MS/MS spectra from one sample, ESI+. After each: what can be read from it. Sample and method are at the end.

{"spectrum": "F1", "selected_ion_mz": 269.1744, "mz": [191.1420, 269.1740, 251.1630, 135.0801, 192.1431, 233.1494, 123.0802, 163.1096, 199.0980, 176.1178], "intensity": [100, 66, 16, 14, 12, 12, 11, 10, 8, 7], "ion": ["C13H19O+ loss of C2H6O3", "precursor", "C15H23O3+ loss of H2O", "C9H11O+ loss of C6H14O3", "", "", "C8H11O+ loss of C7H14O3", "", "", ""]}
ID: Tentative composition C15H25O4+. This spectrum alone may not be enough to confirm it. Confidence 0.71. Retention 3.0 min.

{"spectrum": "F2", "selected_ion_mz": 191.1426, "mz": [135.0803, 191.1437, 107.0831, 105.0704, 173.1330, 115.0532, 131.0833, 117.0687, 136.0836, 149.0955], "intensity": [100, 35, 12, 11, 11, 11, 10, 9, 9, 8], "ion": ["C9H11O+ loss of C4H8", "precursor", "", "C8H9+ loss of C5H10O", "C13H17+ loss of H2O", "", "", "", "", "C10H13O+ loss of C3H6"]}
ID: Tentative composition C13H19O+. This scan alone may not settle the call. Confidence 0.87. Retention 3.1 min.
Chance of each structure for C13H18O [M+H]+: 4-(2,6,6-trimethylcyclohex-2-en-1-ylidene)but-3-en-2-one, CC(=O)C=C=C1C(C)=CCCC1(C)C 19%; 4-(6,6-dimethyl-2-bicyclo[3.1.1]hept-2-enyl)but-3-en-2-one, CC(=O)C=CC1=CCC2CC1C2(C)C 6%; not listed 75%

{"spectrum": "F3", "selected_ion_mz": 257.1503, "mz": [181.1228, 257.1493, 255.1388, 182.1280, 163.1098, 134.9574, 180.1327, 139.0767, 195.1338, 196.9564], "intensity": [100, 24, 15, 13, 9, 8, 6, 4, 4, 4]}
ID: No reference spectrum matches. Formula candidates: C12H21N2O4+ (38% of fragment height). Retention 3.4 min.

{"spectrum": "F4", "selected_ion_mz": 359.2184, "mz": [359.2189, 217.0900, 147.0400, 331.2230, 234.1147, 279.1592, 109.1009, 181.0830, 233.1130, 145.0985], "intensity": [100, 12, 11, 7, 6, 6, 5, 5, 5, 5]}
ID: Tentative composition C20H32NaO4+. This scan alone may not settle the call. Retention 3.6 min.

{"spectrum": "F5", "selected_ion_mz": 321.2036, "mz": [195.0995, 321.2031, 196.1026, 109.0615, 164.9637, 162.9707, 240.9991, 180.9829, 198.9929], "intensity": [100, 92, 9, 5, 4, 4, 4, 4, 3], "ion": ["C9H16NaO3+ loss of C8H14O", "precursor", "", "C5H10NaO+", "", "", "", "", ""]}
ID: Tentative composition C17H30NaO4+. Confidence 0.51. Retention 3.8 min.

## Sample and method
Organism or sample type: Cyanobacteria
Acquired on: maXis
Title: Cyanobacteria Plate 32 33 34
Accession: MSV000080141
